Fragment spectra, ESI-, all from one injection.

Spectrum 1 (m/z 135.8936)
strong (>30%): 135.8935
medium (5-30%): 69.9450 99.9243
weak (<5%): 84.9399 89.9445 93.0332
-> Reads as inorganic or metal-containing ion. (p = 0.80). Retention 1.5 min. CE 21.5.

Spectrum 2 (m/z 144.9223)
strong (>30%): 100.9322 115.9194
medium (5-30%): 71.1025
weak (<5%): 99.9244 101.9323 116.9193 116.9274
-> Reads as inorganic or metal-containing ion. (p = 0.80). Retention 1.5 min. CE 21.5.

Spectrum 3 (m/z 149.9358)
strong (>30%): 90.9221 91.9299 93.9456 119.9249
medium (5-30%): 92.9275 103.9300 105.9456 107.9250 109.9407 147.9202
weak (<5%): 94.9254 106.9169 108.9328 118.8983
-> Reads as inorganic or metal-containing ion. (p = 0.80). Retention 1.5 min. CE 21.5.

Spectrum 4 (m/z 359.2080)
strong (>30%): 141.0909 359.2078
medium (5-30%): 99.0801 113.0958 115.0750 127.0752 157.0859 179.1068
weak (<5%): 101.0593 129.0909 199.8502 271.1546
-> Tentative composition C18H31O7-. Retention 1.5 min. CE 21.5.

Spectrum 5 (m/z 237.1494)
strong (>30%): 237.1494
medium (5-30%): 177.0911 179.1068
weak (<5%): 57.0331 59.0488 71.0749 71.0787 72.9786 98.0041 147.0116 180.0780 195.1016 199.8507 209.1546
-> Composition C14H21O3-; not identified further. This scan alone may not settle the call. (p = 0.95). Retention 1.5 min. CE 21.5.
Peak assignments: 237.1494 = C14H21O3- precursor; 209.1546 = C13H21O2-; 179.1068 = C11H15O2-; 177.0911 = C11H13O2-

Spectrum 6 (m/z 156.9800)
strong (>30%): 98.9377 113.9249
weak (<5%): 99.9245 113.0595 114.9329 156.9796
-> Reads as inorganic or metal-containing ion. (p = 0.80). Retention 1.5 min. CE 21.5.

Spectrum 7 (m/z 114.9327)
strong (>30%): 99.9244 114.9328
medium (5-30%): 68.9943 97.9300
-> Reads as inorganic or metal-containing ion. This scan alone may not settle the call. (p = 0.78). Retention 1.5 min. CE 21.5.

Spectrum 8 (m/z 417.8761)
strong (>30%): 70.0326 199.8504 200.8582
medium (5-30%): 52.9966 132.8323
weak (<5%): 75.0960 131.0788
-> Reads as inorganic or metal-containing ion. (p = 0.80). Retention 1.5 min. CE 21.5.

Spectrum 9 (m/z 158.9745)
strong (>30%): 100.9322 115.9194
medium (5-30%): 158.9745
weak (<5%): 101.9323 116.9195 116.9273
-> Reads as inorganic or metal-containing ion. (p = 0.80). Retention 1.5 min. CE 21.5.

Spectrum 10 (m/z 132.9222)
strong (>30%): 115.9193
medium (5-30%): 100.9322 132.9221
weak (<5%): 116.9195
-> Reads as inorganic or metal-containing ion. This scan alone may not settle the call. (p = 0.78). Retention 1.5 min. CE 21.5.

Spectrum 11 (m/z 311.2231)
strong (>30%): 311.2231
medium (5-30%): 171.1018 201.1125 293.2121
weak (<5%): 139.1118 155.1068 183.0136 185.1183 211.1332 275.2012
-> Ion C18H31O4-, likely [M-H]- of C18H32O4; structure open. (p = 0.99). Retention 1.5 min. CE 21.5.
Peak assignments: 311.2231 = C18H31O4- precursor; 293.2121 = C18H29O3-; 275.2012 = C18H27O2-; 211.1332 = C12H19O3-; 201.1125 = C10H17O4-; 185.1183 = C10H17O3-; 171.1018 = C9H15O3-
Possible structures for C18H32O4 [M-H]- (probability): CCCCCC1OC1CC1OC1CCCCCCCC(=O)O: 0.18; none of these: 0.82

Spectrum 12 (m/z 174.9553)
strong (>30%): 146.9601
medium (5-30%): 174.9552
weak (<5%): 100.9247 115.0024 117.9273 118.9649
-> Reads as inorganic or metal-containing ion. (p = 0.80). Retention 1.5 min. CE 21.5.

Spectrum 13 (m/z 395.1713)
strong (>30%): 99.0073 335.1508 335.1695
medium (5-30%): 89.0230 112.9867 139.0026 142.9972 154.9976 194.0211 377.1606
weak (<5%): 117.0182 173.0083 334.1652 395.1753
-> Tentative composition C20H27O8-. Retention 1.5 min. CE 21.5.

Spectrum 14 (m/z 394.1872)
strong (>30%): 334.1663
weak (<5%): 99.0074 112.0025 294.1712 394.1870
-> Tentative composition C20H28NO7-. (p = 0.78). Retention 1.5 min. CE 21.5.
Peak assignments: 394.1870 = C20H28NO7- precursor; 334.1663 = C18H24NO5-

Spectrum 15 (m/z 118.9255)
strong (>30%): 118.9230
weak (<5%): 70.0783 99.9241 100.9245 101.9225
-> Reads as inorganic or metal-containing ion. (p = 0.65). Retention 1.5 min. CE 21.5.

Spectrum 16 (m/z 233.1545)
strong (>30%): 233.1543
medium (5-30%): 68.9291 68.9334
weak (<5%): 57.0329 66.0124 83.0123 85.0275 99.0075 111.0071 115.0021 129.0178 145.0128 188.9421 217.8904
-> Tentative composition C15H21O2-. This ion alone may not settle the call. Retention 1.5 min. CE 21.5.

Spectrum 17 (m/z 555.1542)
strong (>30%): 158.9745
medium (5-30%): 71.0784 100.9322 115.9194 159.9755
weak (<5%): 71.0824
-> Tentative formulas, best first: C24H26F3N4O6S- 0.10. Retention 1.5 min. CE 21.5.

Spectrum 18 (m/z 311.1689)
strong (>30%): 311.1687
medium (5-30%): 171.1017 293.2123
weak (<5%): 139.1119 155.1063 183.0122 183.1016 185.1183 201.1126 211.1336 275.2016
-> Ion C17H27O3S-, likely [M-H]- of C17H28O3S; structure open. This scan alone may not settle the call. (p = 0.72) The spectrum may be mixed. Retention 1.5 min. CE 21.5.
Peak assignments: 311.1687 = C17H27O3S- precursor; 185.1183 = C10H17O3-; 171.1017 = C9H15O3-; 139.1119 = C9H15O-

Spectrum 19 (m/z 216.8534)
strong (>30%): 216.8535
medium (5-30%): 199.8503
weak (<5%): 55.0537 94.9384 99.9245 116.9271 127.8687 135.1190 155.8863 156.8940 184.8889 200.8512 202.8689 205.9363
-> Reads as inorganic or metal-containing ion. (p = 0.80). Retention 1.5 min. CE 21.5.

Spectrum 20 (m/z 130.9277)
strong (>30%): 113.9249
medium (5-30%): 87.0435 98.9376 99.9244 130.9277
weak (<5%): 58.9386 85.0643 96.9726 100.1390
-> Reads as inorganic or metal-containing ion. (p = 0.80). Retention 1.5 min. CE 21.5.

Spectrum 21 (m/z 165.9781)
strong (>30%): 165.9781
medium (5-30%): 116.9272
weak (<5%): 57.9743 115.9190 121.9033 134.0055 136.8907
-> Reads as inorganic or metal-containing ion. (p = 0.80). Retention 1.5 min. CE 21.5.

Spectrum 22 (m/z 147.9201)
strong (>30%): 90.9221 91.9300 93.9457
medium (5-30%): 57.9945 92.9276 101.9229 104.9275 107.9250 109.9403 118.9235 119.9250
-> Reads as inorganic or metal-containing ion. (p = 0.80). Retention 1.5 min. CE 21.5.

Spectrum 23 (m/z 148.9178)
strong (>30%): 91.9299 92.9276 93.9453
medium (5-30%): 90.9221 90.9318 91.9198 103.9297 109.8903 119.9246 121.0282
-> Reads as inorganic or metal-containing ion. (p = 0.80). Retention 1.5 min. CE 21.5.

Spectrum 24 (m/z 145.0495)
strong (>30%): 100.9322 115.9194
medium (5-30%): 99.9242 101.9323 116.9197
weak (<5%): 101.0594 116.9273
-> Reads as inorganic or metal-containing ion. (p = 0.80) The spectrum may be mixed. Retention 1.5 min. CE 21.5.

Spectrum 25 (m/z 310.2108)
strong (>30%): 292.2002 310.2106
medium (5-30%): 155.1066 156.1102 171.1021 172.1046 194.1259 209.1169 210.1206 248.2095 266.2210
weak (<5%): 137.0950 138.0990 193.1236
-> Composition C18H29O4-; not identified further. What was isolated is the M+1 isotope of that ion. Retention 1.5 min. CE 21.5.

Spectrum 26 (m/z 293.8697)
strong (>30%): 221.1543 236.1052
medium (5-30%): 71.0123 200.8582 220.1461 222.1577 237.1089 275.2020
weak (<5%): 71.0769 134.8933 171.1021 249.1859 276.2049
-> Reads as inorganic or metal-containing ion. This scan alone may not settle the call. (p = 0.78) The spectrum may be mixed. Retention 1.5 min. CE 21.5.

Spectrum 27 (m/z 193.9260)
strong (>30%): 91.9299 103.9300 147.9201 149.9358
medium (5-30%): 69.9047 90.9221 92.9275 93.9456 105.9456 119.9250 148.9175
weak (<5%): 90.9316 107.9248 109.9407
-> Reads as inorganic or metal-containing ion. (p = 0.80). Retention 1.6 min. CE 21.5.

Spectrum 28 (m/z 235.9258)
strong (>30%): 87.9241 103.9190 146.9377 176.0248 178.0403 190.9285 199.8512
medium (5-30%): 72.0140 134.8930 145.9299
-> Reads as inorganic or metal-containing ion. (p = 0.80). Retention 1.6 min. CE 21.5.

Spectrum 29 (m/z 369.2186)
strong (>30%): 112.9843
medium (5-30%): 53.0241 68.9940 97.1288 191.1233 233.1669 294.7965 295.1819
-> Tentative composition C22H29N2O3-. This scan alone may not settle the call. Some main peaks are unassigned, so the spectrum may be mixed. Retention 1.6 min. CE 21.5.

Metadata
Sample origin: Solanum lycopersicum
Acquired on: Thermo Q Exactive Plus Orbitrap
Sample: treatment: hypoxia (48 h waterlogging); extract: isopropanol/chloroform/methanol lipid extraction; material: roots; strain: Moneymaker; method: C30 reversed phase, negative mode; chromatography: Reversed phase; Thermo Accucore C30 (150 x 2.1mm,2.6um)
Title: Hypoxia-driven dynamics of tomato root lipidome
